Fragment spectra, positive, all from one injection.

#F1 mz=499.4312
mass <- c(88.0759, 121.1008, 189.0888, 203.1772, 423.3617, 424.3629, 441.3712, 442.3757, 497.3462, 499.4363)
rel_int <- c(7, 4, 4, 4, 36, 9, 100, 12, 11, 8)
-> Best ion formula, uncertain: C32H55N2O2+. Another ion of the same compound would help confirm this. (p = 0.79). Elutes at 11.7 min.
Annotated peaks: 88.0759 = C4H10NO+; 423.3617 = C30H47O+ (C2H8N2O lost); 441.3712 = C30H49O2+ (C2H6N2 lost)

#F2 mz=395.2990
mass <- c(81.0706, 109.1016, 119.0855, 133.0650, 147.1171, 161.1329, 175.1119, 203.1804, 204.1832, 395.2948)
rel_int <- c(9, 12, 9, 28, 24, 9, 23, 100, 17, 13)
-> Best ion formula, uncertain: C27H39O2+. (p = 0.53). Elutes at 11.2 min.
Annotated peaks: 81.0706 = C6H9+; 109.1016 = C8H13+; 119.0855 = C9H11+; 133.0650 = C9H9O+; 161.1329 = C12H17+; 175.1119 = C12H15O+; 203.1804 = C15H23+ (C12H16O2 lost); 395.2948 = C27H39O2+ precursor

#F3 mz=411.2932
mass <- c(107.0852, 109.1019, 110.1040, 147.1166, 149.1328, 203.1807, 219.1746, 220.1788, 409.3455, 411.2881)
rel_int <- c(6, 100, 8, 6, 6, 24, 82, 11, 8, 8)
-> Best ion formula, uncertain: C27H39O3+. (p = 0.82). Elutes at 11.2 min.
Annotated peaks: 107.0852 = C8H11+; 109.1019 = C8H13+; 203.1807 = C15H23+; 219.1746 = C15H23O+ (C12H16O2 lost); 411.2881 = C27H39O3+ precursor

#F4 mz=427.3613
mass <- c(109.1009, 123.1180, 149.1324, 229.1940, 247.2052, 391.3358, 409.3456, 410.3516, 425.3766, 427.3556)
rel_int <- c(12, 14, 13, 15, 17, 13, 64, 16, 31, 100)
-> Ion C29H47O2+, likely [M+H]+ of C29H46O2; structure open. (p = 0.83). Elutes at 11.4 min.
Annotated peaks: 109.1009 = C8H13+; 229.1940 = C17H25+ (C12H22O2 lost); 247.2052 = C17H27O+ (C12H20O lost); 391.3358 = C29H43+ (2 H2O lost); 409.3456 = C29H45O+ (H2O lost); 427.3556 = C29H47O2+ precursor

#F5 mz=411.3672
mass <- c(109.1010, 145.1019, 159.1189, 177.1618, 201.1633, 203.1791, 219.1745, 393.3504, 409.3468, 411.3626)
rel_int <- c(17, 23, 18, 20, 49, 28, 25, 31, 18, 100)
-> Composition C29H47O+; not identified further. A better scan would help confirm this. (p = 0.98). Elutes at 11.7 min.
Annotated peaks: 109.1010 = C8H13+; 145.1019 = C11H13+; 177.1618 = C13H21+; 201.1633 = C15H21+; 203.1791 = C15H23+; 219.1745 = C15H23O+ (C14H24 lost); 393.3504 = C29H45+ (H2O lost); 411.3626 = C29H47O+ precursor

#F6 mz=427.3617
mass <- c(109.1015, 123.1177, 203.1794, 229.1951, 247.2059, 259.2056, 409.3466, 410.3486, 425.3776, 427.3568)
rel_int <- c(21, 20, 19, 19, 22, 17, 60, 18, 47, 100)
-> Ion C29H47O2+, likely [M+H]+ of C29H46O2; structure open. (p = 0.83). Elutes at 11.4 min.
Annotated peaks: 109.1015 = C8H13+; 203.1794 = C15H23+; 229.1951 = C17H25+ (C12H22O2 lost); 247.2059 = C17H27O+ (C12H20O lost); 259.2056 = C18H27O+ (C11H20O lost); 409.3466 = C29H45O+ (H2O lost); 427.3568 = C29H47O2+ precursor

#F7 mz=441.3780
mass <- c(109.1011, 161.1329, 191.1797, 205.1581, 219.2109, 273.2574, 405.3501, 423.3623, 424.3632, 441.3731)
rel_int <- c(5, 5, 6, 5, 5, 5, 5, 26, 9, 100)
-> Composition C30H49O2+; not identified further. A better scan would help confirm this. (p = 0.98). Elutes at 11.6 min.
Annotated peaks: 109.1011 = C8H13+; 161.1329 = C12H17+; 191.1797 = C14H23+; 205.1581 = C14H21O+; 219.2109 = C16H27+; 273.2574 = C20H33+ (C10H16O2 lost); 405.3501 = C30H45+ (2 H2O lost); 423.3623 = C30H47O+ (H2O lost); 441.3731 = C30H49O2+ precursor

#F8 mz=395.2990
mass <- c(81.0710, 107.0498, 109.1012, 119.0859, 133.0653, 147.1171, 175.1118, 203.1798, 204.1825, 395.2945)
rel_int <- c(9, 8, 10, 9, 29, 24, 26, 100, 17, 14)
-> Best ion formula, uncertain: C27H39O2+. (p = 0.53). Elutes at 11.3 min.
Annotated peaks: 81.0710 = C6H9+; 107.0498 = C7H7O+; 109.1012 = C8H13+; 119.0859 = C9H11+; 133.0653 = C9H9O+; 175.1118 = C12H15O+; 203.1798 = C15H23+ (C12H16O2 lost); 395.2945 = C27H39O2+ precursor

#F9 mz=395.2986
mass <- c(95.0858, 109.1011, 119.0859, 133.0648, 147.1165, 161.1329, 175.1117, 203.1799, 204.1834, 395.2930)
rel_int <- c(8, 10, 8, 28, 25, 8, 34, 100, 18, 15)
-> Best ion formula, uncertain: C27H39O2+. (p = 0.53). Elutes at 11.3 min.
Annotated peaks: 95.0858 = C7H11+; 109.1011 = C8H13+; 119.0859 = C9H11+; 133.0648 = C9H9O+; 161.1329 = C12H17+; 175.1117 = C12H15O+; 203.1799 = C15H23+ (C12H16O2 lost); 395.2930 = C27H39O2+ precursor

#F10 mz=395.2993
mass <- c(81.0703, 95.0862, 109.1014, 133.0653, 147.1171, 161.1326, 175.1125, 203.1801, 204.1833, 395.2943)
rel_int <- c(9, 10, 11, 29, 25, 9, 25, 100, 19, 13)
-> Best ion formula, uncertain: C27H39O2+. (p = 0.53). Elutes at 11.2 min.
Annotated peaks: 81.0703 = C6H9+; 95.0862 = C7H11+; 109.1014 = C8H13+; 133.0653 = C9H9O+; 161.1326 = C12H17+; 175.1125 = C12H15O+; 203.1801 = C15H23+ (C12H16O2 lost); 395.2943 = C27H39O2+ precursor

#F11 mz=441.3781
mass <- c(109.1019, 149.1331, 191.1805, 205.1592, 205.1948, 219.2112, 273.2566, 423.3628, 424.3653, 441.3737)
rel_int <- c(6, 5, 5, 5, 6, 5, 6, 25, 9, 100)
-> Composition C30H49O2+; not identified further. A better scan would help confirm this. (p = 0.98). Elutes at 11.6 min.
Annotated peaks: 109.1019 = C8H13+; 191.1805 = C14H23+; 205.1592 = C14H21O+; 205.1948 = C15H25+; 219.2112 = C16H27+; 273.2566 = C20H33+ (C10H16O2 lost); 423.3628 = C30H47O+ (H2O lost); 441.3737 = C30H49O2+ precursor

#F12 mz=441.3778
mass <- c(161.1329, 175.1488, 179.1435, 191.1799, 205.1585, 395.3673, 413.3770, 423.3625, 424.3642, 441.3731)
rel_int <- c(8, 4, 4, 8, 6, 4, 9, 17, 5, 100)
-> Ion C30H49O2+, likely [M+H]+ of C30H48O2; structure open. A better scan would help confirm this. (p = 0.77). Elutes at 11.3 min.
Annotated peaks: 161.1329 = C12H17+; 175.1488 = C13H19+; 179.1435 = C12H19O+; 191.1799 = C14H23+; 205.1585 = C14H21O+; 395.3673 = C29H47+ (CH2O2 lost); 413.3770 = C29H49O+ (CO lost); 423.3625 = C30H47O+ (H2O lost); 441.3731 = C30H49O2+ precursor

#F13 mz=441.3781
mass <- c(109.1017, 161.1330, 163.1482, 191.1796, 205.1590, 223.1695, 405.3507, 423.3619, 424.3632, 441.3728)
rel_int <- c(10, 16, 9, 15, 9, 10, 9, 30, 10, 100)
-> Ion C30H49O2+, likely [M+H]+ of C30H48O2; structure open. A better scan would help confirm this. (p = 0.74). Elutes at 11.7 min.
Annotated peaks: 109.1017 = C8H13+; 161.1330 = C12H17+; 163.1482 = C12H19+; 191.1796 = C14H23+; 205.1590 = C14H21O+; 223.1695 = C14H23O2+; 405.3507 = C30H45+ (2 H2O lost); 423.3619 = C30H47O+ (H2O lost); 441.3728 = C30H49O2+ precursor

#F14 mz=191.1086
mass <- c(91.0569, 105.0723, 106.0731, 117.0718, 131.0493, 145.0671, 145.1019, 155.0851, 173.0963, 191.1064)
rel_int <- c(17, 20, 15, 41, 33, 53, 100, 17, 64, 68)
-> Ion C12H15O2+, likely [M+H]+ of C12H14O2; structure open. A better scan would help confirm this. (p = 0.78). Elutes at 11.3 min.
Chance of each structure for C12H14O2 [M+H]+: CCC=Cc1oc(O)c2c1CCC=C2, p=0.44; something else, p=0.56
Annotated peaks: 131.0493 = C9H7O+ (C3H8O lost); 145.1019 = C11H13+ (CH2O2 lost); 155.0851 = C12H11+ (2 H2O lost); 173.0963 = C12H13O+ (H2O lost); 191.1064 = C12H15O2+ precursor

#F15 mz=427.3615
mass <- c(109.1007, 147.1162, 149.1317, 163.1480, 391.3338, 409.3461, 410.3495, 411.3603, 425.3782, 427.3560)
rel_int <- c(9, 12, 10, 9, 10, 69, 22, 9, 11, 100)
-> Ion C29H47O2+, likely [M+H]+ of C29H46O2; structure open. (p = 0.82). Elutes at 11.4 min.
Annotated peaks: 109.1007 = C8H13+; 163.1480 = C12H19+; 391.3338 = C29H43+ (2 H2O lost); 409.3461 = C29H45O+ (H2O lost); 427.3560 = C29H47O2+ precursor

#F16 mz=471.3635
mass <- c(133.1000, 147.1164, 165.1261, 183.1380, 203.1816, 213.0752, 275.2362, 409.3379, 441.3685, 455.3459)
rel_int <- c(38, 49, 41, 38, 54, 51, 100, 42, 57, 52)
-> Not annotated. Elutes at 11.2 min.

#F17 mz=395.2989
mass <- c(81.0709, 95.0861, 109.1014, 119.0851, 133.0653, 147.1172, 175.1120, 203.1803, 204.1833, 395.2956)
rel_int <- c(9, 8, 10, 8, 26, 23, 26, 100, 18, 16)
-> Best ion formula, uncertain: C27H39O2+. (p = 0.53). Elutes at 11.2 min.
Annotated peaks: 81.0709 = C6H9+; 95.0861 = C7H11+; 109.1014 = C8H13+; 119.0851 = C9H11+; 133.0653 = C9H9O+; 175.1120 = C12H15O+; 203.1803 = C15H23+ (C12H16O2 lost); 395.2956 = C27H39O2+ precursor

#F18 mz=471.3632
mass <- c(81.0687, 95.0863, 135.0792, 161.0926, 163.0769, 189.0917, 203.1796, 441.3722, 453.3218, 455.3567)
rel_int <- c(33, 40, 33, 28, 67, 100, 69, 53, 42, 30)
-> Fragments with one fitting formula: 95.0863 C7H11+. Elutes at 11.5 min.

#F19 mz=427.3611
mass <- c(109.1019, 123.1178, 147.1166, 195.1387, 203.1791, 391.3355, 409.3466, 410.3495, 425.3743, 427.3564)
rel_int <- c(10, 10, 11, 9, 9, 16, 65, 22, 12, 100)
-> Ion C29H47O2+, likely [M+H]+ of C29H46O2; structure open. (p = 0.81). Elutes at 11.4 min.
Annotated peaks: 109.1019 = C8H13+; 195.1387 = C12H19O2+; 203.1791 = C15H23+; 391.3355 = C29H43+ (2 H2O lost); 409.3466 = C29H45O+ (H2O lost); 427.3564 = C29H47O2+ precursor

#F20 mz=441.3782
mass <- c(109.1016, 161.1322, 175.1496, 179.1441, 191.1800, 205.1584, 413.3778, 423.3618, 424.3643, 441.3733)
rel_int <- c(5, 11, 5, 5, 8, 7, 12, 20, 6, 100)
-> Ion C30H49O2+, likely [M+H]+ of C30H48O2; structure open. A better scan would help confirm this. (p = 0.74). Elutes at 11.3 min.
Annotated peaks: 109.1016 = C8H13+; 161.1322 = C12H17+; 175.1496 = C13H19+; 179.1441 = C12H19O+; 191.1800 = C14H23+; 205.1584 = C14H21O+; 413.3778 = C29H49O+ (CO lost); 423.3618 = C30H47O+ (H2O lost); 441.3733 = C30H49O2+ precursor

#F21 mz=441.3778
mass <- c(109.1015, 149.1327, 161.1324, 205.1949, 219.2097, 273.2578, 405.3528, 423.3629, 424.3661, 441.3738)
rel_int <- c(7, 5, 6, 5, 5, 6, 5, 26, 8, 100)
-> Composition C30H49O2+; not identified further. A better scan would help confirm this. (p = 0.98). Elutes at 11.6 min.
Annotated peaks: 109.1015 = C8H13+; 161.1324 = C12H17+; 205.1949 = C15H25+; 219.2097 = C16H27+; 273.2578 = C20H33+ (C10H16O2 lost); 405.3528 = C30H45+ (2 H2O lost); 423.3629 = C30H47O+ (H2O lost); 441.3738 = C30H49O2+ precursor

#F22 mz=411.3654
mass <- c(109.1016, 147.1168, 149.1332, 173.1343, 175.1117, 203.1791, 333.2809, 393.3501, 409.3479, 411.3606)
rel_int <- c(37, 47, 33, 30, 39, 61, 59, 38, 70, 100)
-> Composition C29H47O+; not identified further. (p = 1.00). Elutes at 11.4 min.
Annotated peaks: 109.1016 = C8H13+; 173.1343 = C13H17+; 175.1117 = C12H15O+; 203.1791 = C15H23+; 393.3501 = C29H45+ (H2O lost); 411.3606 = C29H47O+ precursor

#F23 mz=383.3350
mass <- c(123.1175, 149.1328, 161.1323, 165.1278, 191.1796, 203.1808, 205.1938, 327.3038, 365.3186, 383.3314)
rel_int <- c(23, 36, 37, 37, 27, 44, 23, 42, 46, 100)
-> Best ion formula, uncertain: C27H43O+. A better scan would help confirm this. (p = 0.86). Elutes at 11.4 min.
Annotated peaks: 161.1323 = C12H17+; 165.1278 = C11H17O+; 191.1796 = C14H23+ (C13H20O lost); 203.1808 = C15H23+ (C12H20O lost); 205.1938 = C15H25+ (C12H18O lost); 327.3038 = C24H39+ (C3H4O lost); 365.3186 = C27H41+ (H2O lost); 383.3314 = C27H43O+ precursor

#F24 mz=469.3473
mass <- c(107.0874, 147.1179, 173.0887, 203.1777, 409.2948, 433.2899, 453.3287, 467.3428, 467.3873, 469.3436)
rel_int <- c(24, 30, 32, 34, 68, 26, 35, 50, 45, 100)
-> Fragments with one fitting formula: 107.0874 C8H11+. Elutes at 11.0 min.

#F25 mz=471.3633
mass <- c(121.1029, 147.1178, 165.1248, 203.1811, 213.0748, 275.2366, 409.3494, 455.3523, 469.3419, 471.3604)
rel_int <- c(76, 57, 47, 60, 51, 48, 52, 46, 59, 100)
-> No annotation. Elutes at 11.2 min.

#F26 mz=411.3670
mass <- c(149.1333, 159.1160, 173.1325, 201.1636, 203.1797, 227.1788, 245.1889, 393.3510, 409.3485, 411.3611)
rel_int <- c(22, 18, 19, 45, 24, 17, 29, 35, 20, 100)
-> Ion C29H47O+, likely [M+H]+ of C29H46O; structure open. (p = 0.72). Elutes at 11.6 min.
Annotated peaks: 159.1160 = C12H15+; 173.1325 = C13H17+; 201.1636 = C15H21+; 203.1797 = C15H23+; 227.1788 = C17H23+ (C12H24O lost); 245.1889 = C17H25O+ (C12H22 lost); 393.3510 = C29H45+ (H2O lost); 411.3611 = C29H47O+ precursor

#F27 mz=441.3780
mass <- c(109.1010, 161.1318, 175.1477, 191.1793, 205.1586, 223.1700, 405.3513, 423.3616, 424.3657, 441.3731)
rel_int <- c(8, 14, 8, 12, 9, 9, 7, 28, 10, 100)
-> Ion C30H49O2+, likely [M+H]+ of C30H48O2; structure open. A better scan would help confirm this. (p = 0.74). Elutes at 11.7 min.
Annotated peaks: 109.1010 = C8H13+; 161.1318 = C12H17+; 175.1477 = C13H19+; 191.1793 = C14H23+; 205.1586 = C14H21O+; 223.1700 = C14H23O2+; 405.3513 = C30H45+ (2 H2O lost); 423.3616 = C30H47O+ (H2O lost); 441.3731 = C30H49O2+ precursor

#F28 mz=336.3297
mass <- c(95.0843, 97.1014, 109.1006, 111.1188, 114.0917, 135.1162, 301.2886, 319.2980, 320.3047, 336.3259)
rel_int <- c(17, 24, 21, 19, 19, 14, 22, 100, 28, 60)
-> Tentatively the lipid FA 22:2 amide (C22H41NO, [M+H]+). A better scan would help confirm this. (p = 0.68). Elutes at 11.3 min.
Annotated peaks: 95.0843 = C7H11+; 97.1014 = C7H13+; 109.1006 = C8H13+; 114.0917 = C6H12NO+; 135.1162 = C10H15+; 301.2886 = C22H37+ (H2O + NH3 lost); 319.2980 = C22H39O+ (NH3 lost); 336.3259 = C22H42NO+ precursor

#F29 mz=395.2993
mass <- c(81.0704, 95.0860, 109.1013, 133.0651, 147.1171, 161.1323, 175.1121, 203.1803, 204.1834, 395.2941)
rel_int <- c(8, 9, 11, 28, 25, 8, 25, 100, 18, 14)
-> Best ion formula, uncertain: C27H39O2+. (p = 0.53). Elutes at 11.3 min.
Annotated peaks: 81.0704 = C6H9+; 95.0860 = C7H11+; 109.1013 = C8H13+; 133.0651 = C9H9O+; 161.1323 = C12H17+; 175.1121 = C12H15O+; 203.1803 = C15H23+ (C12H16O2 lost); 395.2941 = C27H39O2+ precursor

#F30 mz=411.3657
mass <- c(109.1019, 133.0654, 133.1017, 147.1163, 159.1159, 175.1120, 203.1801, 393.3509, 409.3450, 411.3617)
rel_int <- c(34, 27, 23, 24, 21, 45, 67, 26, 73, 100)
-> Composition C29H47O+; not identified further. (p = 1.00). Elutes at 11.5 min.
Annotated peaks: 109.1019 = C8H13+; 133.0654 = C9H9O+; 133.1017 = C10H13+; 159.1159 = C12H15+; 175.1120 = C12H15O+; 203.1801 = C15H23+; 393.3509 = C29H45+ (H2O lost); 411.3617 = C29H47O+ precursor

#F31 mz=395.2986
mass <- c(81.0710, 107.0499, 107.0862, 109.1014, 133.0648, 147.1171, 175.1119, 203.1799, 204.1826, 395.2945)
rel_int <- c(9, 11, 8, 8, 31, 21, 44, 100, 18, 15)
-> Best ion formula, uncertain: C27H39O2+. (p = 0.53). Elutes at 11.5 min.
Annotated peaks: 81.0710 = C6H9+; 107.0499 = C7H7O+; 107.0862 = C8H11+; 109.1014 = C8H13+; 133.0648 = C9H9O+; 175.1119 = C12H15O+; 203.1799 = C15H23+ (C12H16O2 lost); 395.2945 = C27H39O2+ precursor

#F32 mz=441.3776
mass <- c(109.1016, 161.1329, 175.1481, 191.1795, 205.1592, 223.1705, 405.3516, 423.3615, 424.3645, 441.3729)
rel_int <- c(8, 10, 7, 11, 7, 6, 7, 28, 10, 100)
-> Best ion formula, uncertain: C30H49O2+. A better scan would help confirm this. (p = 0.80). Elutes at 11.6 min.
Annotated peaks: 109.1016 = C8H13+; 161.1329 = C12H17+; 175.1481 = C13H19+; 191.1795 = C14H23+; 205.1592 = C14H21O+; 223.1705 = C14H23O2+; 405.3516 = C30H45+ (2 H2O lost); 423.3615 = C30H47O+ (H2O lost); 441.3729 = C30H49O2+ precursor

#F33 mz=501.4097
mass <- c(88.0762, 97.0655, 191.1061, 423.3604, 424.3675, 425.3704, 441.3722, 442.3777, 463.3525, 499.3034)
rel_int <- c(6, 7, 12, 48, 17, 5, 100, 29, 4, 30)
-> Neutral losses: C6H6 to 423.3604. Fragments with one fitting formula: 88.0762 C4H10NO+. Elutes at 11.6 min.

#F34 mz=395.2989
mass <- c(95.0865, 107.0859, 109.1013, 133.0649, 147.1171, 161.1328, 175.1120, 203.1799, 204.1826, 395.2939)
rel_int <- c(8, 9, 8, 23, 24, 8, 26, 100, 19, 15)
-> Best ion formula, uncertain: C27H39O2+. (p = 0.53). Elutes at 11.2 min.
Annotated peaks: 95.0865 = C7H11+; 107.0859 = C8H11+; 109.1013 = C8H13+; 133.0649 = C9H9O+; 161.1328 = C12H17+; 175.1120 = C12H15O+; 203.1799 = C15H23+ (C12H16O2 lost); 395.2939 = C27H39O2+ precursor

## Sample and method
Species: Euphorbia hyssopifolia
Mass spectrometer: Maxis II q-TOF
Preparation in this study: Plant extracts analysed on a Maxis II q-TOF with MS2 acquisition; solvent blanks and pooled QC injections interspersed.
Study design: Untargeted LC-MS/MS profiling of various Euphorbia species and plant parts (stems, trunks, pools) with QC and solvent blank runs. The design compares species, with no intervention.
Sample: material: stem
Study: Various plant parts
Keywords: Euphorbia, LC-MS
